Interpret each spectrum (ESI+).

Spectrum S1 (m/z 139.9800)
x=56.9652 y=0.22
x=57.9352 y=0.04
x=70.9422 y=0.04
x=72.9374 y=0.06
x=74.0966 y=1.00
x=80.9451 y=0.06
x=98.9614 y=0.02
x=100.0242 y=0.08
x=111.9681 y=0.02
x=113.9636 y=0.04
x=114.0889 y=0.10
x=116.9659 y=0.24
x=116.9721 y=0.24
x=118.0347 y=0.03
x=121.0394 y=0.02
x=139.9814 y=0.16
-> Likely inorganic or metal-containing ion. (p = 0.80). RT = 30 s

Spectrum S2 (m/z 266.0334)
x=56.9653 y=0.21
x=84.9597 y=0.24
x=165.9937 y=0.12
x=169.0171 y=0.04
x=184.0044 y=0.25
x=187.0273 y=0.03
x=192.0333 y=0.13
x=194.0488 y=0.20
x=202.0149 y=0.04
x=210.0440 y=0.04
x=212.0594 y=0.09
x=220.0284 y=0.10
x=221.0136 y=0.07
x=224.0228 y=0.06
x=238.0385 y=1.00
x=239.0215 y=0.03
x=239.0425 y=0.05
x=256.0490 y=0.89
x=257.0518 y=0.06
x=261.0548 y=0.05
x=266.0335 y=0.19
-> Likely calcium adduct ion: CaC10H12NO5+. (p = 0.89). RT = 28 s

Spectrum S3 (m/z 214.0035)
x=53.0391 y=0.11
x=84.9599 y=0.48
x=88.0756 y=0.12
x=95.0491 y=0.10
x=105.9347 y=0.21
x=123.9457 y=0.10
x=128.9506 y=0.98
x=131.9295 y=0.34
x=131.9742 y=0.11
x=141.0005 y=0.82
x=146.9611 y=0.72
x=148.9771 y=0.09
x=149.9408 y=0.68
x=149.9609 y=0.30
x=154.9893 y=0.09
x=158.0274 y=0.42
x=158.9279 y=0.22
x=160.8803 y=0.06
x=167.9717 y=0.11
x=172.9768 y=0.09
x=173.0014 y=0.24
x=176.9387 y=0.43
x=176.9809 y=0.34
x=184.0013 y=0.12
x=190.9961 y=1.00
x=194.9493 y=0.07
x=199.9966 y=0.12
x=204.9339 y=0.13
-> Likely inorganic or metal-containing ion. (p = 0.80). RT = 23 s

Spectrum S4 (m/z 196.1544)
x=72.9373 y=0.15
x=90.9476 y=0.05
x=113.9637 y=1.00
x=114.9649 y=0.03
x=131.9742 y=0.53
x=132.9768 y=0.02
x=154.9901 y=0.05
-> Likely inorganic or metal-containing ion. (p = 0.80). RT = 34 s

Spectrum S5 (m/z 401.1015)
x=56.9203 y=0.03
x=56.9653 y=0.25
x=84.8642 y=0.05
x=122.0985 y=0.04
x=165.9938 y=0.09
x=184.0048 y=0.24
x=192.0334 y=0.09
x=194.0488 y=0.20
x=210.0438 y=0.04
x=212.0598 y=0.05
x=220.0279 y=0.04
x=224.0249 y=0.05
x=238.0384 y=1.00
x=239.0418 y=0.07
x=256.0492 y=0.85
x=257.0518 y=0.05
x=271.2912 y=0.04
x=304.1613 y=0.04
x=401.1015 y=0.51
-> Likely iron adduct ion: FeC18H23N3O4+. This scan alone may not settle the call. (p = 0.71). RT = 29 s

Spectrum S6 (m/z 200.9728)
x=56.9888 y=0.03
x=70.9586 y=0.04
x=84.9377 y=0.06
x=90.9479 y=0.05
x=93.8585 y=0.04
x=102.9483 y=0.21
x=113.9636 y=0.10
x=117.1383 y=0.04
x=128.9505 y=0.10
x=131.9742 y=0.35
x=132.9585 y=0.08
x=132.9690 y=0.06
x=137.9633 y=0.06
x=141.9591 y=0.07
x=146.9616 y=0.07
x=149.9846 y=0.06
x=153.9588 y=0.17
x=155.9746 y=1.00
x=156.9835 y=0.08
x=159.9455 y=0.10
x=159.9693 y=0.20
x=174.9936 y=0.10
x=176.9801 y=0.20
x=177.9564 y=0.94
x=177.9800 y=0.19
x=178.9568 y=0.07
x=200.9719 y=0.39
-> Likely inorganic or metal-containing ion. (p = 0.80). RT = 24 s

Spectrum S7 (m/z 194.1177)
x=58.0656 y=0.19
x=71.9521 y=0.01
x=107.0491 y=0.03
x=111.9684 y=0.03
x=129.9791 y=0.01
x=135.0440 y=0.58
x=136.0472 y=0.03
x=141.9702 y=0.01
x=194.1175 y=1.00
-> Ion C11H16NO2+, likely [M]+ of C11H16NO2; structure open. (p = 0.88). RT = 34 s.
Structure candidates for C11H16NO2 [M]+, most likely first: (4-carboxyphenyl)methyl-trimethylazanium, C[N+](C)(C)Cc1ccc(C(=O)O)cc1 0.57 | (3-carboxyphenyl)methyl-trimethylazanium, C[N+](C)(C)Cc1cccc(C(=O)O)c1 0.06 | not listed 0.37
Annotated peaks: m/z 58.0656 C3H8N+ (loss of C8H8O2) | m/z 107.0491 C7H7O+ (loss of C4H9NO) | m/z 135.0440 C8H7O2+ (loss of C3H9N) | m/z 194.1175 C11H16NO2+ (precursor)

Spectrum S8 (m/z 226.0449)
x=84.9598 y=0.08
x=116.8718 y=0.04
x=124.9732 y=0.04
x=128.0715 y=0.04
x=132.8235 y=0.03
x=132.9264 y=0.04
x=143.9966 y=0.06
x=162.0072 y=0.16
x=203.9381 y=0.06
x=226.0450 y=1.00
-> Likely inorganic or metal-containing ion. (p = 0.65). RT = 29 s

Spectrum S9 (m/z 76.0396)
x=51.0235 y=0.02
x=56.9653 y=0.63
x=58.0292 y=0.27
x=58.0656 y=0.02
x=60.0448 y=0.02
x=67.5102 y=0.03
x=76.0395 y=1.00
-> Ion formula C2H6NO2+; adduct and structure open. RT = 28 s

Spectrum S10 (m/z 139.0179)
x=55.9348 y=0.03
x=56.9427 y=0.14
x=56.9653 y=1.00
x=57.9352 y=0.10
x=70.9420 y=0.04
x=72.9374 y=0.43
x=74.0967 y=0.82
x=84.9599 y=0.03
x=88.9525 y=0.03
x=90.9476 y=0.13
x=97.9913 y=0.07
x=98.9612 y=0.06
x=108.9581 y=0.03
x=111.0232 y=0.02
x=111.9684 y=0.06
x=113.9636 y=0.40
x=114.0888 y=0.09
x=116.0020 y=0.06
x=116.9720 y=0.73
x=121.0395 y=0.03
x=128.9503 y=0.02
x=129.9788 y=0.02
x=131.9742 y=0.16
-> Likely inorganic or metal-containing ion. This scan alone may not settle the call. (p = 0.78). RT = 23 s

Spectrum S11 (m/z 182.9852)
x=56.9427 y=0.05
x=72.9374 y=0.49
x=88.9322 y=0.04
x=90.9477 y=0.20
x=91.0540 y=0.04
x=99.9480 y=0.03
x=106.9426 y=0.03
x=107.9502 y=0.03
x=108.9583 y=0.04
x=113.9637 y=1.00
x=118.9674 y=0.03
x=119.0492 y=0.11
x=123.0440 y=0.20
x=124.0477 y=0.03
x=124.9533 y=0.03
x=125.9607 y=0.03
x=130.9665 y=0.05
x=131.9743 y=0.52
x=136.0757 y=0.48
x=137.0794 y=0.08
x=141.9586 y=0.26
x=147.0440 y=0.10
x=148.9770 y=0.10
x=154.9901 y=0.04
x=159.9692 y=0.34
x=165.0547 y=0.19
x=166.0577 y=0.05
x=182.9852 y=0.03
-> Likely iron adduct ion: FeC5H7N2O2+. (p = 0.77). RT = 35 s

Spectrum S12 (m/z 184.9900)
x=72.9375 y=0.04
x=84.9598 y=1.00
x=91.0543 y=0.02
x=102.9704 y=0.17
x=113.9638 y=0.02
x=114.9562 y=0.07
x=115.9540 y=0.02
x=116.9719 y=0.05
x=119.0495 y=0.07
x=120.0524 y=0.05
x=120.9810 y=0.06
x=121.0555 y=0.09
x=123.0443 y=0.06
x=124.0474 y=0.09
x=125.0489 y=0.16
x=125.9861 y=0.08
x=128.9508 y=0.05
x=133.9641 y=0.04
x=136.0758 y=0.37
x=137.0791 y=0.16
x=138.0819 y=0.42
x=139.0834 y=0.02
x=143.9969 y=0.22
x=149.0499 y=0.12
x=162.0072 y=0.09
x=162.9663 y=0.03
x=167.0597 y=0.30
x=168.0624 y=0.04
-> Likely inorganic or metal-containing ion. This scan alone may not settle the call. (p = 0.78). RT = 28 s

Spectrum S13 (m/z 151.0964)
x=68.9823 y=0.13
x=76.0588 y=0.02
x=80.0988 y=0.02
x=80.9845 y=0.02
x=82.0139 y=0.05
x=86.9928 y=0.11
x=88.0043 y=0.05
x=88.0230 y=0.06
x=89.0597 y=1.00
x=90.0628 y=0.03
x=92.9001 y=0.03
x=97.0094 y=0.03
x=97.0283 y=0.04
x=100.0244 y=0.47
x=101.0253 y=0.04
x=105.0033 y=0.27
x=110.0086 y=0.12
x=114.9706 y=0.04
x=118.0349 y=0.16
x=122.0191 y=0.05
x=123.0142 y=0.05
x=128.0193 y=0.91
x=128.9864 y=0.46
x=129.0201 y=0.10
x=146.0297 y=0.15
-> [M+H]+ of C6H14O4, probably Triethylene glycol, OCCOCCOCCO. Some main peaks are unassigned, so the spectrum may be mixed. RT = 33 s

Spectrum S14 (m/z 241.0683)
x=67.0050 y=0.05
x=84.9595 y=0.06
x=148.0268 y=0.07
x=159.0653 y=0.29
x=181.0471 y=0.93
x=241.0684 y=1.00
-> Likely triacetin, CC(=O)OCC(COC(C)=O)OC(C)=O or a close isomer (C9H14O6, [M+Na]+). (p = 0.84). RT = 35 s.
Structure candidates for C9H14O6 [M+Na]+, most likely first: triacetin, CC(=O)OCC(COC(C)=O)OC(C)=O 0.48 | dimethyl 3-acetyloxypentanedioate, COC(=O)CC(CC(=O)OC)OC(C)=O 0.05 | not listed 0.47
Annotated peaks: m/z 159.0653 C7H11O4+ (loss of C2H3NaO2) | m/z 181.0471 C7H10NaO4+ (loss of C2H4O2) | m/z 241.0684 C9H14NaO6+ (precursor)

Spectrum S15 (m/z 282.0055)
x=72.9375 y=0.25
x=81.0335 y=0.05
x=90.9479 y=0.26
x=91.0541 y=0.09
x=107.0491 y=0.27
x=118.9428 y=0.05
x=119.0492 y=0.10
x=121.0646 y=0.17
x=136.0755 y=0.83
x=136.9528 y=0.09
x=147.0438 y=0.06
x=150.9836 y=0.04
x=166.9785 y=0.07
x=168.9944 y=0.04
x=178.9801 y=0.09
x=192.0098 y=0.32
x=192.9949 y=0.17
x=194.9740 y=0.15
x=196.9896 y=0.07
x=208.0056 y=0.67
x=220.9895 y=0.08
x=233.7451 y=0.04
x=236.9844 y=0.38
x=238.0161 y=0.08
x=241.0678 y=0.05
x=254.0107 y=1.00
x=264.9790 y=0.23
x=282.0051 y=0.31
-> Likely iron adduct ion: FeC10H12NO5+. (p = 0.90). RT = 29 s

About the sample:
Source given for the study: food fermentation metagenome
Mass spectrometer: Q Exactive
Preparation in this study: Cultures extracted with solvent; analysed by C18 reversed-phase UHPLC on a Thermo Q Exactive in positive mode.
Method: C18 RP-UHPLC positive, Q Exactive
Study: cheese cultures - Jan 2018
